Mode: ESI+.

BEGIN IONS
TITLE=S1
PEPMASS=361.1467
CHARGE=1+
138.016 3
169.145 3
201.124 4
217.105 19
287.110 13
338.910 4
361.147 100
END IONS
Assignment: Ion formula probably C14H26NaO9+. Another ion of the same compound would help confirm this. RT 154 s.
Peaks: 217.105: C8H18NaO5+ | 287.110: C11H20NaO7+ (C3H6O2 lost) | 361.147: C14H26NaO9+ (precursor)

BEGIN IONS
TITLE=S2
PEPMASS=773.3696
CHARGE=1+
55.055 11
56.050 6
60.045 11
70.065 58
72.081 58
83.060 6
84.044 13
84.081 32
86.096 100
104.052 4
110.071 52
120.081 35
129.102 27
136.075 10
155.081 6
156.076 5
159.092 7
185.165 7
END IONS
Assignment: By mass alone: 159.092 C10H11N2+, 155.081 C7H11N2O2+, 136.075 C8H10NO+, 129.102 C6H13N2O+, 120.081 C8H10N+, 110.071 C5H8N3+, 86.096 C5H12N+, 84.081 C5H10N+, 84.044 C4H6NO+, 83.060 C4H7N2+, 72.081 C4H10N+, 70.065 C4H8N+, 60.045 C2H6NO+, 56.050 C3H6N+, 55.055 C4H7+. Possible markers: 120.081 (phenylalanine immonium), 110.071 (histidine immonium), 86.096 (leucine or isoleucine immonium). RT 278 s.

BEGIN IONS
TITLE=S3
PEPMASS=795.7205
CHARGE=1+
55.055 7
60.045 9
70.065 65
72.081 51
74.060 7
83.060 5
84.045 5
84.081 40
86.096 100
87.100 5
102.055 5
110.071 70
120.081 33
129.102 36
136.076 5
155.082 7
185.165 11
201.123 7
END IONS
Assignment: By mass alone: 155.082 C7H11N2O2+, 136.076 C8H10NO+, 129.102 C6H13N2O+, 120.081 C8H10N+, 110.071 C5H8N3+, 86.096 C5H12N+, 84.081 C5H10N+, 83.060 C4H7N2+, 74.060 C3H8NO+, 72.081 C4H10N+, 70.065 C4H8N+, 60.045 C2H6NO+, 55.055 C4H7+. Possible markers: 120.081 (phenylalanine immonium), 110.071 (histidine immonium), 86.096 (leucine or isoleucine immonium). RT 262 s.

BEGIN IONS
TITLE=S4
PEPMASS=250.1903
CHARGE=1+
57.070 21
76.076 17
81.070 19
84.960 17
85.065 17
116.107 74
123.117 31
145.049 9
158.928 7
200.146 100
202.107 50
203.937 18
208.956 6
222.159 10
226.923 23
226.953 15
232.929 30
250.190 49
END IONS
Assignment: By mass alone: 123.117 C9H15+, 116.107 C6H14NO+, 85.065 C5H9O+, 81.070 C6H9+, 76.076 C3H10NO+, 57.070 C4H9+. RT 122 s.

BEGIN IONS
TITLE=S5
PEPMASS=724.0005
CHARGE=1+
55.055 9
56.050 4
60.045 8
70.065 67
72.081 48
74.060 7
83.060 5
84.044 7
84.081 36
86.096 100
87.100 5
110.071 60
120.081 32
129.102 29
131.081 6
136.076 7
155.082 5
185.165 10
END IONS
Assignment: By mass alone: 155.082 C7H11N2O2+, 136.076 C8H10NO+, 131.081 C5H11N2O2+, 129.102 C6H13N2O+, 120.081 C8H10N+, 110.071 C5H8N3+, 86.096 C5H12N+, 84.081 C5H10N+, 84.044 C4H6NO+, 74.060 C3H8NO+, 72.081 C4H10N+, 70.065 C4H8N+, 60.045 C2H6NO+, 55.055 C4H7+. Possible markers: 120.081 (phenylalanine immonium), 110.071 (histidine immonium), 86.096 (leucine or isoleucine immonium). RT 274 s.

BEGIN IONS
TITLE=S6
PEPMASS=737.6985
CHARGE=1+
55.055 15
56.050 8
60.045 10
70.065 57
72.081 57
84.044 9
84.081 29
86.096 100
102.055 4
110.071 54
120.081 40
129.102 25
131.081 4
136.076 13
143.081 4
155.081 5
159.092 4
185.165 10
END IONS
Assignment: By mass alone: 136.076 C8H10NO+, 120.081 C8H10N+, 110.071 C5H8N3+, 86.096 C5H12N+, 84.081 C5H10N+, 84.044 C4H6NO+, 72.081 C4H10N+, 70.065 C4H8N+, 60.045 C2H6NO+, 56.050 C3H6N+, 55.055 C4H7+. Possible markers: 120.081 (phenylalanine immonium), 110.071 (histidine immonium), 86.096 (leucine or isoleucine immonium). RT 278 s.

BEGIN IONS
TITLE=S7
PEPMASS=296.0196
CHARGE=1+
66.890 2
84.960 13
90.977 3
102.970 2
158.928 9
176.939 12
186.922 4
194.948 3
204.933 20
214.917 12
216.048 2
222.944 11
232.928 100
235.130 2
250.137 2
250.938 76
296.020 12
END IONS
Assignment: Likely inorganic or metal-containing ion. RT 225 s.

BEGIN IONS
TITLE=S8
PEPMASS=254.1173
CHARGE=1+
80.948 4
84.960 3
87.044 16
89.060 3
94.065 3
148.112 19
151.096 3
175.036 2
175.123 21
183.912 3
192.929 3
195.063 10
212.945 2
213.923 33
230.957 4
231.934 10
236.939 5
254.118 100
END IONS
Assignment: By mass alone: 148.112 C10H14N+, 94.065 C6H8N+, 89.060 C4H9O2+, 87.044 C4H7O2+. RT 44 s.

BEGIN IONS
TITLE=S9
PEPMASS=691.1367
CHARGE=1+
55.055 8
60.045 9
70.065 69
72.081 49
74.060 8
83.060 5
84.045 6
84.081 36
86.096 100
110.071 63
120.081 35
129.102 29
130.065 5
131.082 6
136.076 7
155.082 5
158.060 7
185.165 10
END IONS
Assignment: By mass alone: 155.082 C7H11N2O2+, 136.076 C8H10NO+, 131.082 C5H11N2O2+, 130.065 C9H8N+, 129.102 C6H13N2O+, 120.081 C8H10N+, 110.071 C5H8N3+, 86.096 C5H12N+, 84.081 C5H10N+, 84.045 C4H6NO+, 74.060 C3H8NO+, 72.081 C4H10N+, 70.065 C4H8N+, 60.045 C2H6NO+, 55.055 C4H7+. Possible markers: 120.081 (phenylalanine immonium), 110.071 (histidine immonium), 86.096 (leucine or isoleucine immonium). RT 269 s.

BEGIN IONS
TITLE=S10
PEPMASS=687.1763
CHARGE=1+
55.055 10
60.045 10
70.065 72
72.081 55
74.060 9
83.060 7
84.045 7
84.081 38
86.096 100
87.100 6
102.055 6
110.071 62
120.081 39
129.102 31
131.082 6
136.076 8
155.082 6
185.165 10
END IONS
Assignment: By mass alone: 155.082 C7H11N2O2+, 136.076 C8H10NO+, 131.082 C5H11N2O2+, 129.102 C6H13N2O+, 120.081 C8H10N+, 110.071 C5H8N3+, 102.055 C4H8NO2+, 86.096 C5H12N+, 84.081 C5H10N+, 84.045 C4H6NO+, 83.060 C4H7N2+, 74.060 C3H8NO+, 72.081 C4H10N+, 70.065 C4H8N+, 60.045 C2H6NO+, 55.055 C4H7+. Possible markers: 120.081 (phenylalanine immonium), 110.071 (histidine immonium), 86.096 (leucine or isoleucine immonium). RT 269 s.

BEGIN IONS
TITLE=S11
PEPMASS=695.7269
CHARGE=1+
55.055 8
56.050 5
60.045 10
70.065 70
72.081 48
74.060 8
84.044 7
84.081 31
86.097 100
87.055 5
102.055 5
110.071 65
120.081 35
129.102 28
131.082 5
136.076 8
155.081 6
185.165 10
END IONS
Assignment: By mass alone: 155.081 C7H11N2O2+, 136.076 C8H10NO+, 131.082 C5H11N2O2+, 129.102 C6H13N2O+, 120.081 C8H10N+, 110.071 C5H8N3+, 86.097 C5H12N+, 84.081 C5H10N+, 84.044 C4H6NO+, 74.060 C3H8NO+, 72.081 C4H10N+, 70.065 C4H8N+, 60.045 C2H6NO+, 56.050 C3H6N+, 55.055 C4H7+. Possible markers: 120.081 (phenylalanine immonium), 110.071 (histidine immonium), 86.097 (leucine or isoleucine immonium). RT 268 s.

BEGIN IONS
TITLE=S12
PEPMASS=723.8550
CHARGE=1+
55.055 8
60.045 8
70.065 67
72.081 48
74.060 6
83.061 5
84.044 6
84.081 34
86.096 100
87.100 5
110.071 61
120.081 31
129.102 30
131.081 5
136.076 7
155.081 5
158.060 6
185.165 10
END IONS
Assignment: By mass alone: 136.076 C8H10NO+, 131.081 C5H11N2O2+, 129.102 C6H13N2O+, 120.081 C8H10N+, 110.071 C5H8N3+, 86.096 C5H12N+, 84.081 C5H10N+, 84.044 C4H6NO+, 83.061 C4H7N2+, 74.060 C3H8NO+, 72.081 C4H10N+, 70.065 C4H8N+, 60.045 C2H6NO+, 55.055 C4H7+. Possible markers: 120.081 (phenylalanine immonium), 110.071 (histidine immonium), 86.096 (leucine or isoleucine immonium). RT 272 s.

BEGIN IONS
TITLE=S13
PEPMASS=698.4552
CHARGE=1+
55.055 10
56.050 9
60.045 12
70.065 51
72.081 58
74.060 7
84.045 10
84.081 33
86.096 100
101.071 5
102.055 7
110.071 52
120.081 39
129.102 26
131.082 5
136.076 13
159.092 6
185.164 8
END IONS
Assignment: By mass alone: 159.092 C10H11N2+, 136.076 C8H10NO+, 129.102 C6H13N2O+, 120.081 C8H10N+, 110.071 C5H8N3+, 102.055 C4H8NO2+, 86.096 C5H12N+, 84.081 C5H10N+, 84.045 C4H6NO+, 74.060 C3H8NO+, 72.081 C4H10N+, 70.065 C4H8N+, 60.045 C2H6NO+, 56.050 C3H6N+, 55.055 C4H7+. Possible markers: 120.081 (phenylalanine immonium), 110.071 (histidine immonium), 86.096 (leucine or isoleucine immonium). RT 275 s.

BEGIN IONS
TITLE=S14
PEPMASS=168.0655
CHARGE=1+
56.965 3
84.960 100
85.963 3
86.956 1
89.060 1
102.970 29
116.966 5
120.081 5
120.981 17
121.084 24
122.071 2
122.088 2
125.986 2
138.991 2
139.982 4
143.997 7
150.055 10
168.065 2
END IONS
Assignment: Likely calcium adduct ion: CaC2H14N3O3+. RT 47 s.

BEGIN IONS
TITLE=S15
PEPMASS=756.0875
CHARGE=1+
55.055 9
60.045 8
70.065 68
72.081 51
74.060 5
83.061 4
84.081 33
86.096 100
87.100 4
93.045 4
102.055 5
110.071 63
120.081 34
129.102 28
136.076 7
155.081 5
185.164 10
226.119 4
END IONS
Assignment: By mass alone: 136.076 C8H10NO+, 129.102 C6H13N2O+, 120.081 C8H10N+, 110.071 C5H8N3+, 86.096 C5H12N+, 84.081 C5H10N+, 72.081 C4H10N+, 70.065 C4H8N+, 60.045 C2H6NO+, 55.055 C4H7+. Possible markers: 120.081 (phenylalanine immonium), 110.071 (histidine immonium), 86.096 (leucine or isoleucine immonium). RT 272 s.

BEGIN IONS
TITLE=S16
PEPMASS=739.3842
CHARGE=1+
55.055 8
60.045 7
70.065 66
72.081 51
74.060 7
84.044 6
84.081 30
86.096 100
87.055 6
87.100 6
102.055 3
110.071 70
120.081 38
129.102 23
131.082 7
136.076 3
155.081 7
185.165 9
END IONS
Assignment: Tentative formulas, best first: C46H51N4O5+ 0.08. By mass alone: 155.081 C7H11N2O2+, 131.082 C5H11N2O2+, 129.102 C6H13N2O+, 120.081 C8H10N+, 110.071 C5H8N3+, 87.055 C3H7N2O+, 86.096 C5H12N+, 84.081 C5H10N+, 84.044 C4H6NO+, 74.060 C3H8NO+, 72.081 C4H10N+, 70.065 C4H8N+, 60.045 C2H6NO+, 55.055 C4H7+. Possible markers: 120.081 (phenylalanine immonium), 110.071 (histidine immonium), 86.096 (leucine or isoleucine immonium). RT 273 s.

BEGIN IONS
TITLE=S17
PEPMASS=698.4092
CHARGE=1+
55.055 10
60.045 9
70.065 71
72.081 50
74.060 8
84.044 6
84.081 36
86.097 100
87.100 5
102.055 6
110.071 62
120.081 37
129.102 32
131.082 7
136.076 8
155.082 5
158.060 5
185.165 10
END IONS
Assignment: By mass alone: 136.076 C8H10NO+, 131.082 C5H11N2O2+, 129.102 C6H13N2O+, 120.081 C8H10N+, 110.071 C5H8N3+, 102.055 C4H8NO2+, 86.097 C5H12N+, 84.081 C5H10N+, 84.044 C4H6NO+, 74.060 C3H8NO+, 72.081 C4H10N+, 70.065 C4H8N+, 60.045 C2H6NO+, 55.055 C4H7+. Possible markers: 120.081 (phenylalanine immonium), 110.071 (histidine immonium), 86.097 (leucine or isoleucine immonium). RT 268 s.

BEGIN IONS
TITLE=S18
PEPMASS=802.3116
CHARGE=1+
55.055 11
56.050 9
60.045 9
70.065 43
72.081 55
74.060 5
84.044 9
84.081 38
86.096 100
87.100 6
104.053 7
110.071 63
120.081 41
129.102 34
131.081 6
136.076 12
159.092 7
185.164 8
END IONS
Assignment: By mass alone: 159.092 C10H11N2+, 136.076 C8H10NO+, 131.081 C5H11N2O2+, 129.102 C6H13N2O+, 120.081 C8H10N+, 110.071 C5H8N3+, 86.096 C5H12N+, 84.081 C5H10N+, 84.044 C4H6NO+, 74.060 C3H8NO+, 72.081 C4H10N+, 70.065 C4H8N+, 60.045 C2H6NO+, 56.050 C3H6N+, 55.055 C4H7+. Possible markers: 120.081 (phenylalanine immonium), 110.071 (histidine immonium), 86.096 (leucine or isoleucine immonium). RT 278 s.

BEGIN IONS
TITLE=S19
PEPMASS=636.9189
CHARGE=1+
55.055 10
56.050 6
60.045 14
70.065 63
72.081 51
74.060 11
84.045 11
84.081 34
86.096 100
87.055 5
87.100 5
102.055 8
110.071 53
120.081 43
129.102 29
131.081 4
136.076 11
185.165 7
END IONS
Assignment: By mass alone: 136.076 C8H10NO+, 129.102 C6H13N2O+, 120.081 C8H10N+, 110.071 C5H8N3+, 102.055 C4H8NO2+, 87.055 C3H7N2O+, 86.096 C5H12N+, 84.081 C5H10N+, 84.045 C4H6NO+, 74.060 C3H8NO+, 72.081 C4H10N+, 70.065 C4H8N+, 60.045 C2H6NO+, 56.050 C3H6N+, 55.055 C4H7+. Possible markers: 120.081 (phenylalanine immonium), 110.071 (histidine immonium), 86.096 (leucine or isoleucine immonium). RT 262 s.

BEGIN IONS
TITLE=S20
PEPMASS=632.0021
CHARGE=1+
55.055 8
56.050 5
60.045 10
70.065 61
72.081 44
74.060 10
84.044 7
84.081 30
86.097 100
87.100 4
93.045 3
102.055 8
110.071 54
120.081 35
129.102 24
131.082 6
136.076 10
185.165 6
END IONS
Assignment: By mass alone: 136.076 C8H10NO+, 131.082 C5H11N2O2+, 129.102 C6H13N2O+, 120.081 C8H10N+, 110.071 C5H8N3+, 102.055 C4H8NO2+, 86.097 C5H12N+, 84.081 C5H10N+, 84.044 C4H6NO+, 74.060 C3H8NO+, 72.081 C4H10N+, 70.065 C4H8N+, 60.045 C2H6NO+, 56.050 C3H6N+, 55.055 C4H7+. Possible markers: 120.081 (phenylalanine immonium), 110.071 (histidine immonium), 86.097 (leucine or isoleucine immonium). RT 267 s.

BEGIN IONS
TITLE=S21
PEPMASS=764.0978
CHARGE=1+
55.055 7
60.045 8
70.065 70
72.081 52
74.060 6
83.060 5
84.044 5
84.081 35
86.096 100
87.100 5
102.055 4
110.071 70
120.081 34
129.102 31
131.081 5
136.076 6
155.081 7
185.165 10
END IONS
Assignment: By mass alone: 155.081 C7H11N2O2+, 136.076 C8H10NO+, 131.081 C5H11N2O2+, 129.102 C6H13N2O+, 120.081 C8H10N+, 110.071 C5H8N3+, 86.096 C5H12N+, 84.081 C5H10N+, 84.044 C4H6NO+, 83.060 C4H7N2+, 74.060 C3H8NO+, 72.081 C4H10N+, 70.065 C4H8N+, 60.045 C2H6NO+, 55.055 C4H7+. Possible markers: 120.081 (phenylalanine immonium), 110.071 (histidine immonium), 86.096 (leucine or isoleucine immonium). RT 261 s.

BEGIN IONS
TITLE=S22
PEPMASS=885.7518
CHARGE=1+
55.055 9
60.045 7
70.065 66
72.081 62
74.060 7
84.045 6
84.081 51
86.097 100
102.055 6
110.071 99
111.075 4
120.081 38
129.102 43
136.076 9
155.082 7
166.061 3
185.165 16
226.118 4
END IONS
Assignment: By mass alone: 155.082 C7H11N2O2+, 136.076 C8H10NO+, 129.102 C6H13N2O+, 120.081 C8H10N+, 110.071 C5H8N3+, 102.055 C4H8NO2+, 86.097 C5H12N+, 84.081 C5H10N+, 84.045 C4H6NO+, 74.060 C3H8NO+, 72.081 C4H10N+, 70.065 C4H8N+, 60.045 C2H6NO+, 55.055 C4H7+. Possible markers: 120.081 (phenylalanine immonium), 110.071 (histidine immonium), 86.097 (leucine or isoleucine immonium). RT 268 s.

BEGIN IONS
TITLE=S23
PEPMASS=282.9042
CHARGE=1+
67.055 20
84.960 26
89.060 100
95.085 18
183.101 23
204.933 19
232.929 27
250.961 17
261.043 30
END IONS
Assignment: By mass alone: 67.055 C5H7+. RT 196 s.

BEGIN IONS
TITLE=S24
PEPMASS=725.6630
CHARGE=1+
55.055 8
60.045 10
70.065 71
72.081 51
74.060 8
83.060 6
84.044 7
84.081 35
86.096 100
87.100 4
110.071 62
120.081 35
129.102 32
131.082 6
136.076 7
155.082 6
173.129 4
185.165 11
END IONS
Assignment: By mass alone: 155.082 C7H11N2O2+, 136.076 C8H10NO+, 131.082 C5H11N2O2+, 129.102 C6H13N2O+, 120.081 C8H10N+, 110.071 C5H8N3+, 86.096 C5H12N+, 84.081 C5H10N+, 84.044 C4H6NO+, 83.060 C4H7N2+, 74.060 C3H8NO+, 72.081 C4H10N+, 70.065 C4H8N+, 60.045 C2H6NO+, 55.055 C4H7+. Possible markers: 120.081 (phenylalanine immonium), 110.071 (histidine immonium), 86.096 (leucine or isoleucine immonium). RT 270 s.

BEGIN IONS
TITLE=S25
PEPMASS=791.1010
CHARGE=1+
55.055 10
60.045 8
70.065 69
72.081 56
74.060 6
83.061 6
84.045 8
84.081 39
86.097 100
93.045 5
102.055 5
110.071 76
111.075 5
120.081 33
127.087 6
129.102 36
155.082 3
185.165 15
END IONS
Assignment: By mass alone: 129.102 C6H13N2O+, 127.087 C6H11N2O+, 120.081 C8H10N+, 110.071 C5H8N3+, 102.055 C4H8NO2+, 93.045 C5H5N2+, 86.097 C5H12N+, 84.081 C5H10N+, 84.045 C4H6NO+, 83.061 C4H7N2+, 74.060 C3H8NO+, 72.081 C4H10N+, 70.065 C4H8N+, 60.045 C2H6NO+, 55.055 C4H7+. Possible markers: 120.081 (phenylalanine immonium), 110.071 (histidine immonium), 84.081 (lysine or pipecolate immonium). RT 273 s.
